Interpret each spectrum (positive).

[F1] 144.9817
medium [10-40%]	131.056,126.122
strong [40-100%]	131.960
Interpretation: Tentative composition C2H7ClO3P+. Some main peaks are unassigned, so the spectrum may be mixed. Elutes at 5.7 min.

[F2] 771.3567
medium [10-40%]	387.190,303.115,285.104 [C19H13N2O+],275.120 [C18H15N2O+],257.109 [C18H13N2+]
strong [40-100%]	386.189
Interpretation: Tentative composition C48H47N6O4+. This ion alone may not settle the call. Confidence 0.53. Elutes at 5.7 min.

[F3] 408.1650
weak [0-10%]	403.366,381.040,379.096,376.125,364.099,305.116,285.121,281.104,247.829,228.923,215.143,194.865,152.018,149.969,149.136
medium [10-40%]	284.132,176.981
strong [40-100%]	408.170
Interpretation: Tentative composition C24H23N3NaO2+. This ion alone may not settle the call. Elutes at 5.7 min.

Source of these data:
Mass spectrometer: maXis
This injection: run type: standard; material: natural product library compound MLS001146633; method: Bruker maXis qTOF, positive ESI, C18 reversed phase LC-MS/MS
Study: NIH Natural Products Library
